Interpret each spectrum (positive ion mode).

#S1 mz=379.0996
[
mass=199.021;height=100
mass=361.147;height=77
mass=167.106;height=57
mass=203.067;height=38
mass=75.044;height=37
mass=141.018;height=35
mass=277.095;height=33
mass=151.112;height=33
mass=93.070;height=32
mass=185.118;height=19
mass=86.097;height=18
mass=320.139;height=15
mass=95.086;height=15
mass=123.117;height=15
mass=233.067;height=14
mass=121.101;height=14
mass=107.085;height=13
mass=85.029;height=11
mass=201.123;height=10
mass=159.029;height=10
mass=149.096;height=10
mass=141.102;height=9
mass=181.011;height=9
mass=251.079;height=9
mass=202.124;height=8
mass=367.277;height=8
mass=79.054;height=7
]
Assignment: Losses from the precursor: C6H8O6 to 203.067. Fragments with one fitting formula: 151.112 C10H15O+, 149.096 C10H13O+, 141.102 C7H13N2O+, 123.117 C9H15+, 121.101 C9H13+, 107.085 C8H11+, 95.086 C7H11+, 93.070 C7H9+, 86.097 C5H12N+, 85.029 C4H5O2+, 79.054 C6H7+, 75.044 C3H7O2+. No confident formula. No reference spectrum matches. Retention 2.1 min.

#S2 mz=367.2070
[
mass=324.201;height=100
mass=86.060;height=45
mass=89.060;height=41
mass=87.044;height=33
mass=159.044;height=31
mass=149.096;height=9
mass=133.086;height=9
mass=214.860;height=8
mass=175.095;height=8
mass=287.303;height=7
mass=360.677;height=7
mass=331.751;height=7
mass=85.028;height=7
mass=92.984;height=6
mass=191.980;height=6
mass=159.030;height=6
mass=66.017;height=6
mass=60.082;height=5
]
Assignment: Losses from the precursor: HNCO to 324.201. Fragments with one fitting formula: 133.086 C6H13O3+, 89.060 C4H9O2+, 87.044 C4H7O2+, 86.060 C4H8NO+, 85.028 C4H5O2+, 60.082 C3H10N+. Tentative formulas, best first: C15H31N2O8+ 0.37. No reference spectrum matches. Retention 1.9 min.

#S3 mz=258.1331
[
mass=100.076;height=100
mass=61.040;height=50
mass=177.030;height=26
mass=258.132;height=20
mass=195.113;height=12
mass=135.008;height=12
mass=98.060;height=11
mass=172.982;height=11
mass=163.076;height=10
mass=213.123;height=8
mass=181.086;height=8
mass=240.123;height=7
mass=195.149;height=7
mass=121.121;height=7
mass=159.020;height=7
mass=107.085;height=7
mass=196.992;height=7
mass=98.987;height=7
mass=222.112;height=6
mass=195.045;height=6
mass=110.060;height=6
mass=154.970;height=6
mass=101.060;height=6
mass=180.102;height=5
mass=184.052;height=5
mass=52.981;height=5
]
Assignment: Ion formula probably C12H20NO5+. (p = 0.59). Retention 1.9 min.
Assigned peaks: 258.132 = precursor; 240.123 = C12H18NO4+ (loss of H2O); 222.112 = C12H16NO3+ (loss of 2 H2O); 181.086 = C10H13O3+ (loss of C2H7NO2); 180.102 = C10H14NO2+ (loss of C2H6O3); 163.076 = C10H11O2+ (loss of C2H9NO3); 110.060 = C6H8NO+; 107.085 = C8H11+; 101.060 = C5H9O2+; 100.076 = C5H10NO+; 98.060 = C5H8NO+

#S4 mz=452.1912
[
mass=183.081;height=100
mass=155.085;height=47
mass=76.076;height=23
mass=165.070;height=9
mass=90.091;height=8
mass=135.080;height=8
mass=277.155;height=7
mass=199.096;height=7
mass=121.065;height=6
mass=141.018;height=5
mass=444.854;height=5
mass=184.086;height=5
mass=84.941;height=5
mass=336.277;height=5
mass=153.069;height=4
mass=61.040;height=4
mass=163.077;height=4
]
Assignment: Ion formula probably C22H30NO9+. (p = 0.65). Retention 2.0 min.
Assigned peaks: 199.096 = C10H15O4+; 183.081 = C13H11O+; 165.070 = C13H9+; 155.085 = C12H11+; 153.069 = C12H9+; 141.018 = C6H5O4+; 135.080 = C9H11O+; 121.065 = C8H9O+

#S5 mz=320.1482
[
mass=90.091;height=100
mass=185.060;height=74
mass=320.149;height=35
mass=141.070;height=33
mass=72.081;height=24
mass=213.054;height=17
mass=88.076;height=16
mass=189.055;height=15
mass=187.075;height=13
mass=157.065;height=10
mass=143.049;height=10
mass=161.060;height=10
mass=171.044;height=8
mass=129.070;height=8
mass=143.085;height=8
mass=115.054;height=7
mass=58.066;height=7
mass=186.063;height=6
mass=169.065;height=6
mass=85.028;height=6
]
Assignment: Ion formula probably C17H22NO5+. (p = 0.63). Retention 2.2 min.
Assigned peaks: 320.149 = precursor; 189.055 = C11H9O3+; 187.075 = C12H11O2+; 185.060 = C12H9O2+; 171.044 = C11H7O2+; 169.065 = C12H9O+; 161.060 = C10H9O2+; 157.065 = C11H9O+; 143.085 = C11H11+; 143.049 = C10H7O+; 141.070 = C11H9+; 129.070 = C10H9+; 115.054 = C9H7+; 90.091 = C4H12NO+; 88.076 = C4H10NO+; 85.028 = C4H5O2+; 72.081 = C4H10N+; 58.066 = C3H8N+

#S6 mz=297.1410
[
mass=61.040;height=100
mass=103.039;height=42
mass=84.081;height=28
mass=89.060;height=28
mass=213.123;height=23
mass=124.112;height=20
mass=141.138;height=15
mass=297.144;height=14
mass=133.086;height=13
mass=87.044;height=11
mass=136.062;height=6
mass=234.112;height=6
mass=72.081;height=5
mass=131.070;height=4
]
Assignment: Fragments with one fitting formula: 141.138 C8H17N2+, 136.062 C5H6N5+, 133.086 C6H13O3+, 124.112 C8H14N+, 103.039 C4H7O3+, 89.060 C4H9O2+, 87.044 C4H7O2+, 84.081 C5H10N+, 72.081 C4H10N+. No confident formula. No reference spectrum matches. Retention 1.9 min.

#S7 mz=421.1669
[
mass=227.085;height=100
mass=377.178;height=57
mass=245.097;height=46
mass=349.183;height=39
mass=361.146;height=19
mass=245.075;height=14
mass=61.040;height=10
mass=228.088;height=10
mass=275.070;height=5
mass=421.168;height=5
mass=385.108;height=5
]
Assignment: Losses from the precursor: CO2 to 377.178, C2H4O2 to 361.146. Tentative formulas, best first: C23H22FN4O3+ 0.17. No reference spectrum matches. Retention 1.8 min.

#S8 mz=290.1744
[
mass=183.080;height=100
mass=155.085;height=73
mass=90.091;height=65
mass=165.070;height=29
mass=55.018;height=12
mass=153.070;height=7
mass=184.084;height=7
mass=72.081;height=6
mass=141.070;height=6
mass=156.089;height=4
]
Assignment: The ion is C17H24NO3+. This scan alone may not settle the call. (p = 0.92). Retention 2.0 min.
Assigned peaks: 155.085 = C12H11+; 153.070 = C12H9+; 141.070 = C11H9+; 90.091 = C4H12NO+; 72.081 = C4H10N+; 55.018 = C3H3O+

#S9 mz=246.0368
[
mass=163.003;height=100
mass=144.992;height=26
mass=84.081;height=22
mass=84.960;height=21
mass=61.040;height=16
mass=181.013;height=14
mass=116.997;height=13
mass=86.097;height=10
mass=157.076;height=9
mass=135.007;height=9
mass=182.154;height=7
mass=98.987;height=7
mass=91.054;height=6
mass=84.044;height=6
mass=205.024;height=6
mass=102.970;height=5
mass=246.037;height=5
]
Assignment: Reads as calcium adduct ion (CaC4H13N3O5Na+). (p = 0.50). Retention 2.0 min.

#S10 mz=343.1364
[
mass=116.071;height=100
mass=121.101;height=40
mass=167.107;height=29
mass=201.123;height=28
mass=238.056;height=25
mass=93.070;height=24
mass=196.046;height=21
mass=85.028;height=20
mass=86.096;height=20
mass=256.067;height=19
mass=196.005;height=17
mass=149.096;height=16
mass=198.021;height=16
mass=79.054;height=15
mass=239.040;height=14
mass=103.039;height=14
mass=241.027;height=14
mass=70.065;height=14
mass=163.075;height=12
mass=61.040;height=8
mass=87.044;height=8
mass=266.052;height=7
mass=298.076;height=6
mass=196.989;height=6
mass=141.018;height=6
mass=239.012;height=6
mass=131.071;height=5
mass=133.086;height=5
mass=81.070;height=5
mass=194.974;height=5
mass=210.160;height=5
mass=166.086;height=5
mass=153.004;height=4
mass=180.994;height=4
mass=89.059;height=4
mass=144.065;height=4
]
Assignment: Fragments with one fitting formula: 149.096 C10H13O+, 133.086 C6H13O3+, 131.071 C6H11O3+, 121.101 C9H13+, 116.071 C5H10NO2+, 103.039 C4H7O3+, 93.070 C7H9+, 87.044 C4H7O2+, 86.096 C5H12N+, 85.028 C4H5O2+, 81.070 C6H9+, 79.054 C6H7+, 70.065 C4H8N+. No confident formula. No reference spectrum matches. Retention 2.0 min.

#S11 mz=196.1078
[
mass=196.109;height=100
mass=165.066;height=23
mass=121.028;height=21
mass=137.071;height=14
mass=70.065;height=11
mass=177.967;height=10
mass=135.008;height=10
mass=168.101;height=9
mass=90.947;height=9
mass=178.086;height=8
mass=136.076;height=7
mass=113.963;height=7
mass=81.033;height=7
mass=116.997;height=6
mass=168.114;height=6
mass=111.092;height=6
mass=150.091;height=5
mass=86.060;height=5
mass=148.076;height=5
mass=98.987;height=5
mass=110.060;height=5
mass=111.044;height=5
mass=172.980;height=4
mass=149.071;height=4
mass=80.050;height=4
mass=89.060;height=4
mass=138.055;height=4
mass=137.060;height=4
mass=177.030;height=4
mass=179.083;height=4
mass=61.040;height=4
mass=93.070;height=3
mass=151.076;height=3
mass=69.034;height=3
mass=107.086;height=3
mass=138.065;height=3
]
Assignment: Ion formula probably C9H14N3O2+. (p = 0.79). Retention 1.9 min.
Assigned peaks: 196.109 = precursor; 165.066 = C8H9N2O2+ (loss of CH5N); 149.071 = C8H9N2O+ (loss of CH5NO); 138.055 = C7H8NO2+ (loss of C2H6N2); 137.071 = C7H9N2O+ (loss of C2H5NO); 137.060 = C8H9O2+ (loss of CH5N3); 136.076 = C8H10NO+ (loss of CH4N2O); 121.028 = C7H5O2+ (loss of C2H9N3); 111.092 = C6H11N2+ (loss of C3H3NO2); 111.044 = C6H7O2+ (loss of C3H7N3); 110.060 = C6H8NO+ (loss of C3H6N2O); 107.086 = C8H11+ (loss of CH3N3O2); 93.070 = C7H9+; 86.060 = C4H8NO+; 81.033 = C5H5O+; 80.050 = C5H6N+; 70.065 = C4H8N+; 69.034 = C4H5O+

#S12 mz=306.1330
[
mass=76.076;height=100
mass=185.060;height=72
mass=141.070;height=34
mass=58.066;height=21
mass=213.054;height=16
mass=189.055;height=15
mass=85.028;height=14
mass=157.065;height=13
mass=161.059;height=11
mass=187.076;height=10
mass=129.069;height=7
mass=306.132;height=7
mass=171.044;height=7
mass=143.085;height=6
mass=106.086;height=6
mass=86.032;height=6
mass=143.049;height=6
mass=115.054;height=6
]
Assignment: Ion formula probably C16H20NO5+. (p = 0.78). Retention 2.1 min.
Assigned peaks: 306.132 = precursor; 213.054 = C13H9O3+ (loss of C3H11NO2); 189.055 = C11H9O3+; 187.076 = C12H11O2+; 185.060 = C12H9O2+; 171.044 = C11H7O2+; 161.059 = C10H9O2+; 157.065 = C11H9O+; 143.085 = C11H11+; 143.049 = C10H7O+; 141.070 = C11H9+; 129.069 = C10H9+; 115.054 = C9H7+; 106.086 = C4H12NO2+; 85.028 = C4H5O2+; 76.076 = C3H10NO+; 58.066 = C3H8N+

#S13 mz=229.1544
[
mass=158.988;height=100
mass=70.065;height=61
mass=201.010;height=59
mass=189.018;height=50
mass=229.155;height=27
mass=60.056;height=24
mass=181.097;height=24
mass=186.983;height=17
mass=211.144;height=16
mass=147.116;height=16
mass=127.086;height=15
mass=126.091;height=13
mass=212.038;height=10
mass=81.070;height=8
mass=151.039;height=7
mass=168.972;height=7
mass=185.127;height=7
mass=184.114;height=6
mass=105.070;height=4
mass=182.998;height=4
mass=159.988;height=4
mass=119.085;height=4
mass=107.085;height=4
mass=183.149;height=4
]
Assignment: The ion is C11H21N2O3+. This scan alone may not settle the call. Retention 2.0 min.

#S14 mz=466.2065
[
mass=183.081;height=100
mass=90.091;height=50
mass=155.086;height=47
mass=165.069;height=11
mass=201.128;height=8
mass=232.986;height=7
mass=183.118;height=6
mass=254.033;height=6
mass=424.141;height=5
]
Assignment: Fragments with one fitting formula: 155.086 C12H11+, 90.091 C4H12NO+. No confident formula. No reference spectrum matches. Retention 2.0 min.

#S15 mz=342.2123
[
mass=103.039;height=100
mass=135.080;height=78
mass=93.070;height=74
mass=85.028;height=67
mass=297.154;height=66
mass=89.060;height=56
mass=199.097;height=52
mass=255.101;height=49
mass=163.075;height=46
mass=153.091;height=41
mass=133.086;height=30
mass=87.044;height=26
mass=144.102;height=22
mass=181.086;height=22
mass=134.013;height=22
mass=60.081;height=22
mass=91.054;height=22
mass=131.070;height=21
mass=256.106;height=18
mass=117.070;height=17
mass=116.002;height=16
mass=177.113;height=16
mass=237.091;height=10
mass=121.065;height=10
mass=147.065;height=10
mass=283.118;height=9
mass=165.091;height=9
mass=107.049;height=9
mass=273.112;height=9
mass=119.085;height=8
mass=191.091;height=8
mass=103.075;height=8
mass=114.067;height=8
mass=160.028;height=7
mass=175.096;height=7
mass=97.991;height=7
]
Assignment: Losses from the precursor: C2H7N to 297.154. Tentative formulas, best first: C14H32NO8+ 0.59. Assuming C14H32NO8+: assigned ions: 297.154 C12H25O8+, 181.086 C10H13O3+, 175.096 C8H15O4+, 165.091 C10H13O2+, 163.075 C10H11O2+, 153.091 C9H13O2+, 147.065 C6H11O4+, 135.080 C9H11O+, 133.086 C6H13O3+, 131.070 C6H11O3+, 121.065 C8H9O+, 119.085 C9H11+, 117.070 C9H9+, 107.049 C7H7O+, 103.075 C5H11O2+, 103.039 C4H7O3+, 93.070 C7H9+, 91.054 C7H7+, 89.060 C4H9O2+, 87.044 C4H7O2+, 85.028 C4H5O2+. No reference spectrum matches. Retention 1.8 min.

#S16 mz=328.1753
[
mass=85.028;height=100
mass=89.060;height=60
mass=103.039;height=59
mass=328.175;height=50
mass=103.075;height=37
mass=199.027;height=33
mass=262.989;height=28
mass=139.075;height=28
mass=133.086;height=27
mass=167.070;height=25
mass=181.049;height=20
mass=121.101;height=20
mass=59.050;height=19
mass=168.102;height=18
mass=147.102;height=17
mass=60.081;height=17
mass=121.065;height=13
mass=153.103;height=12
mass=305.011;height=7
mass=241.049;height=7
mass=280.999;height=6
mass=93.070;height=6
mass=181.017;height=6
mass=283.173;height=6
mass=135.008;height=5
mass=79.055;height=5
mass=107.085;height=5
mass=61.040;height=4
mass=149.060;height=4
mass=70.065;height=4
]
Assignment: C16H26NO6+; most likely C16H25NO6 as [M+H]+. No structure assigned. (p = 0.80). Retention 2.1 min.
Assigned peaks: 328.175 = precursor; 181.049 = C9H9O4+; 168.102 = C9H14NO2+; 167.070 = C9H11O3+; 149.060 = C9H9O2+; 147.102 = C7H15O3+; 139.075 = C8H11O2+; 133.086 = C6H13O3+; 121.101 = C9H13+; 121.065 = C8H9O+; 107.085 = C8H11+; 103.075 = C5H11O2+; 103.039 = C4H7O3+; 93.070 = C7H9+; 89.060 = C4H9O2+; 85.028 = C4H5O2+; 79.055 = C6H7+; 70.065 = C4H8N+; 60.081 = C3H10N+; 59.050 = C3H7O+
Chance of each structure for C16H25NO6 [M+H]+: 6% C=C(CCC(=O)O)C(=C)CC(=O)OC(CC(=O)[O-])C[N+](C)(C)C; 94% something else

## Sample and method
Organism: Homo sapiens
Acquired on: Q Exactive
Sample: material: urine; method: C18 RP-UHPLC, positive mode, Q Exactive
Project: IIN - Seed Urine Data
Repository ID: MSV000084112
